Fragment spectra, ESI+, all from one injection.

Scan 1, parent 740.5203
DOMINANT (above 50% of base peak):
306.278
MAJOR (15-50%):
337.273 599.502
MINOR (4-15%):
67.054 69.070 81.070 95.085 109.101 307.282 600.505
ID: Ion C41H75NO8P+, likely [M+H]+ of C41H74NO8P; structure open. Class: Glycerophospholipids. RT 8.7 min.
Peak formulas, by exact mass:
- 67.054: C5H7+
- 69.070: C5H9+
- 81.070: C6H9+
- 95.085: C7H11+
- 109.101: C8H13+
- 306.278: C20H36NO+
- 337.273: C21H37O3+
- 599.502: C39H67O4+
Candidates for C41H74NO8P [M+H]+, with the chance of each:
- 30% LNAPE 18:2/N-18:2, CCCCCC=CCC=CCCCCCCCC(=O)NCCOP(=O)(O)OCC(O)COC(=O)CCCCCCCC=CCC=CCCCCC
- 70% other

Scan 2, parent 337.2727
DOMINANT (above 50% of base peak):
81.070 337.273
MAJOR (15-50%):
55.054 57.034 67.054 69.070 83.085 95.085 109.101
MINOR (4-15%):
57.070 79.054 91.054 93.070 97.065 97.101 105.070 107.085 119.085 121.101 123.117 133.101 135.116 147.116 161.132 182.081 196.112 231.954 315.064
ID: A weak lead: MG 18:2, C21H38O4, [M+H-H2O]+. RT 8.6 min.
Peak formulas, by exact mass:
- 55.054: C4H7+
- 57.034: C3H5O+
- 57.070: C4H9+
- 67.054: C5H7+
- 69.070: C5H9+
- 79.054: C6H7+
- 81.070: C6H9+
- 83.085: C6H11+
- 91.054: C7H7+
- 93.070: C7H9+
- 95.085: C7H11+
- 97.065: C6H9O+
- 97.101: C7H13+
- 105.070: C8H9+
- 107.085: C8H11+
- 109.101: C8H13+
- 119.085: C9H11+
- 121.101: C9H13+
- 123.117: C9H15+
- 133.101: C10H13+
- 135.116: C10H15+
- 147.116: C11H15+
- 161.132: C12H17+
- 337.273: precursor

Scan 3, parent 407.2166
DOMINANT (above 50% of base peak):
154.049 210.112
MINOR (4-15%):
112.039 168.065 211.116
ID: Small ions: 168.065 C8H10NO3+, 154.049 C7H8NO3+. RT 8.6 min.

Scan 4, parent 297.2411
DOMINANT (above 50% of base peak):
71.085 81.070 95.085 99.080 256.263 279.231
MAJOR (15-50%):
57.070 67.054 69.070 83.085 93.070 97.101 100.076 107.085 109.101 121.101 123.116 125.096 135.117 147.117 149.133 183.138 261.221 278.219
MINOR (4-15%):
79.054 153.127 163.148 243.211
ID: Ion formula C18H33O3+; adduct and structure open. RT 8.6 min.
Peak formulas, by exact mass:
- 57.070: C4H9+
- 67.054: C5H7+
- 69.070: C5H9+
- 71.085: C5H11+
- 79.054: C6H7+
- 81.070: C6H9+
- 83.085: C6H11+
- 93.070: C7H9+
- 95.085: C7H11+
- 97.101: C7H13+
- 99.080: C6H11O+
- 107.085: C8H11+
- 109.101: C8H13+
- 121.101: C9H13+
- 123.116: C9H15+
- 125.096: C8H13O+
- 135.117: C10H15+
- 147.117: C11H15+
- 149.133: C11H17+
- 153.127: C10H17O+
- 163.148: C12H19+
- 183.138: C11H19O2+
- 243.211: C18H27+ (3 H2O lost)
- 261.221: C18H29O+ (2 H2O lost)
- 279.231: C18H31O2+ (H2O lost)

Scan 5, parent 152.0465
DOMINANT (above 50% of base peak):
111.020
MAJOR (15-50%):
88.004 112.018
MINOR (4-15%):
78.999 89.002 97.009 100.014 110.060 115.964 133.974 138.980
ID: Best ion formula, uncertain: C6H11KNO+. Another ion of the same compound would help confirm this. RT 8.7 min.
Peak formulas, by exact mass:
- 111.020: C4H8KO+ (C2H3N lost)

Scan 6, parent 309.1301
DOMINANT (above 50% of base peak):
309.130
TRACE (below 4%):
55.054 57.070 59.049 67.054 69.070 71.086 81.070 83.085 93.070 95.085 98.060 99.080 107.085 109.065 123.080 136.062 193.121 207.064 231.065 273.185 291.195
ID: Best ion formula, uncertain: C14H22NaO6+. A better scan would help confirm this. RT 8.7 min.
Peak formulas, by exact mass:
- 55.054: C4H7+
- 57.070: C4H9+
- 59.049: C3H7O+
- 67.054: C5H7+
- 69.070: C5H9+
- 71.086: C5H11+
- 81.070: C6H9+
- 83.085: C6H11+
- 93.070: C7H9+
- 95.085: C7H11+
- 99.080: C6H11O+
- 107.085: C8H11+
- 109.065: C7H9O+
- 123.080: C8H11O+
- 193.121: C12H17O2+
- 207.064: C11H11O4+
- 309.130: precursor

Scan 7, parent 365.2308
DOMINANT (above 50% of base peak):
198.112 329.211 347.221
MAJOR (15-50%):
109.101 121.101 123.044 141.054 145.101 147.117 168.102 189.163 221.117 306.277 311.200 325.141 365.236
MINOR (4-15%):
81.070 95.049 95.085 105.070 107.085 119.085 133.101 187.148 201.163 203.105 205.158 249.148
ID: Ion C21H33O5+, likely [M+H]+ of C21H32O5; structure open. RT 8.7 min.
Peak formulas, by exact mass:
- 81.070: C6H9+
- 95.049: C6H7O+
- 95.085: C7H11+
- 105.070: C8H9+
- 107.085: C8H11+
- 109.101: C8H13+
- 119.085: C9H11+
- 121.101: C9H13+
- 123.044: C7H7O2+
- 133.101: C10H13+
- 141.054: C7H9O3+
- 145.101: C11H13+
- 147.117: C11H15+
- 187.148: C14H19+
- 189.163: C14H21+
- 201.163: C15H21+
- 205.158: C14H21O+
- 221.117: C13H17O3+
- 249.148: C15H21O3+
- 311.200: C21H27O2+ (3 H2O lost)
- 329.211: C21H29O3+ (2 H2O lost)
- 347.221: C21H31O4+ (H2O lost)
- 365.236: precursor

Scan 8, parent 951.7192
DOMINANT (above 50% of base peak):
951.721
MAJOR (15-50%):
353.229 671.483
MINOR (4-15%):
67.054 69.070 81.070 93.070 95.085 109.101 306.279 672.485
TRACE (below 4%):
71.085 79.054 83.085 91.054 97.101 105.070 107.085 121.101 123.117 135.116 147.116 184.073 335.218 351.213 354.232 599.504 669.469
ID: Best ion formula, uncertain: C57H100NaO9+. RT 8.5 min.
Peak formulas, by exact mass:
- 67.054: C5H7+
- 69.070: C5H9+
- 71.085: C5H11+
- 79.054: C6H7+
- 81.070: C6H9+
- 83.085: C6H11+
- 91.054: C7H7+
- 93.070: C7H9+
- 95.085: C7H11+
- 97.101: C7H13+
- 105.070: C8H9+
- 107.085: C8H11+
- 109.101: C8H13+
- 121.101: C9H13+
- 123.117: C9H15+
- 135.116: C10H15+
- 147.116: C11H15+
- 184.073: C9H12O4+•
- 335.218: C18H32NaO4+
- 351.213: C18H32NaO5+
- 353.229: C18H34NaO5+
- 599.504: C39H67O4+
- 671.483: C39H68NaO7+
- 951.721: precursor

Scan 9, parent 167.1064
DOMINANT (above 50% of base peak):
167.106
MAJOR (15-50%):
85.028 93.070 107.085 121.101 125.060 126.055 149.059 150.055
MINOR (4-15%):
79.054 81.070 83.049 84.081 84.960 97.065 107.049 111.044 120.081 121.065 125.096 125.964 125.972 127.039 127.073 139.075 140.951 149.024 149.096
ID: Precursor loses H2O to 149.096, C3H6 to 125.060, CH2O2 to 121.101, C2H4O2 to 107.085. Small ions: 149.096 C10H13O+, 125.096 C8H13O+, 125.060 C7H9O2+, 121.101 C9H13+, 121.065 C8H9O+, 120.081 C8H10N+, 111.044 C6H7O2+, 107.085 C8H11+, 107.049 C7H7O+, 97.065 C6H9O+, 93.070 C7H9+, 85.028 C4H5O2+, 83.049 C5H7O+, 81.070 C6H9+, 79.054 C6H7+. RT 8.7 min.

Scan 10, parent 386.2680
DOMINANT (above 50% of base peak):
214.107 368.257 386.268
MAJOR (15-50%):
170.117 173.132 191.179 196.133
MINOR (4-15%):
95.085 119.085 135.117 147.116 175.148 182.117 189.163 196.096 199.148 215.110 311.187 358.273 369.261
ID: Ion C24H36NO3+, likely [M+H]+ of C24H35NO3; structure open. RT 8.7 min.
Peak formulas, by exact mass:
- 95.085: C7H11+
- 119.085: C9H11+
- 135.117: C10H15+
- 147.116: C11H15+
- 170.117: C9H16NO2+
- 173.132: C13H17+
- 175.148: C13H19+
- 182.117: C10H16NO2+
- 189.163: C14H21+
- 191.179: C14H23+
- 196.096: C10H14NO3+
- 196.133: C11H18NO2+
- 199.148: C15H19+
- 358.273: C23H36NO2+ (CO lost)
- 368.257: C24H34NO2+ (H2O lost)
- 386.268: precursor

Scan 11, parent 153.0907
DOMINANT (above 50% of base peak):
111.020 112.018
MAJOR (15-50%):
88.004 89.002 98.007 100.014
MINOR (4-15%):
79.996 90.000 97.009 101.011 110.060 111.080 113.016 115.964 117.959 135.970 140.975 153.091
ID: Ion formula C9H13O2+; adduct and structure open. A better scan would help confirm this. Much of the strong signal is not assigned to this ion. RT 8.6 min.

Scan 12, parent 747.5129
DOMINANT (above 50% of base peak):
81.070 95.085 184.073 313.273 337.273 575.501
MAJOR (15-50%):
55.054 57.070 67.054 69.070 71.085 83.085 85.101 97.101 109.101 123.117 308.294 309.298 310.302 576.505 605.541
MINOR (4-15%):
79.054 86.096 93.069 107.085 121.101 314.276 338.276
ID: Small ions: 123.117 C9H15+, 121.101 C9H13+, 109.101 C8H13+, 107.085 C8H11+, 97.101 C7H13+, 95.085 C7H11+, 93.069 C7H9+, 86.096 C5H12N+, 85.101 C6H13+, 83.085 C6H11+, 81.070 C6H9+, 79.054 C6H7+, 71.085 C5H11+, 69.070 C5H9+, 67.054 C5H7+, 57.070 C4H9+, 55.054 C4H7+. Formula candidates: C42H71N2O9+ 0.32. RT 8.6 min.

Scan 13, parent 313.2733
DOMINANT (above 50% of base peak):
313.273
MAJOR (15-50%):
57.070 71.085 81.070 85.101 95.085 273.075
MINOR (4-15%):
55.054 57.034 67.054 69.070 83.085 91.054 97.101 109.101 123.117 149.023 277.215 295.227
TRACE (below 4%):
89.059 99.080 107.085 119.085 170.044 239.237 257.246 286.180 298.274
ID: Ion formula C19H37O3+; adduct and structure open. RT 8.6 min.
Peak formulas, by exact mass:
- 55.054: C4H7+
- 57.034: C3H5O+
- 57.070: C4H9+
- 67.054: C5H7+
- 69.070: C5H9+
- 71.085: C5H11+
- 81.070: C6H9+
- 83.085: C6H11+
- 85.101: C6H13+
- 91.054: C7H7+
- 95.085: C7H11+
- 97.101: C7H13+
- 99.080: C6H11O+
- 107.085: C8H11+
- 109.101: C8H13+
- 119.085: C9H11+
- 123.117: C9H15+
- 239.237: C16H31O+ (C3H6O2 lost)
- 257.246: C16H33O2+ (C3H4O lost)
- 313.273: precursor

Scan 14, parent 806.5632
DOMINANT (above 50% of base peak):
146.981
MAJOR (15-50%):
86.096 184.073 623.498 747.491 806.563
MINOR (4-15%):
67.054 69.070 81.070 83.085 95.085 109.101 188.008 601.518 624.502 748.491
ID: Ion C44H82NNaO8P+, likely [M+Na]+ of C44H82NO8P; structure open. Class: Glycerophospholipids. RT 8.7 min.
Peak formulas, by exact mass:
- 67.054: C5H7+
- 69.070: C5H9+
- 81.070: C6H9+
- 83.085: C6H11+
- 86.096: C5H12N+
- 95.085: C7H11+
- 109.101: C8H13+
- 146.981: C2H5NaO4P+
- 188.008: C4H8NNaO4P+
- 601.518: C39H69O4+
- 747.491: C41H73NaO8P+ (C3H9N lost)
- 806.563: precursor

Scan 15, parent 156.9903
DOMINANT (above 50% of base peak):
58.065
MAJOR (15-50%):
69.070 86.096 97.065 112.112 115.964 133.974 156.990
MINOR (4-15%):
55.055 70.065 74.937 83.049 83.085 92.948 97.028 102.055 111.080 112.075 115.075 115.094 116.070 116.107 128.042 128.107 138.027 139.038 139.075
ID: Unassigned. RT 8.6 min.

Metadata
Instrument: Q Exactive
This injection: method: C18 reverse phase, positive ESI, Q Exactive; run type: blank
Study: Chemical and Genetic Fungal Diversity
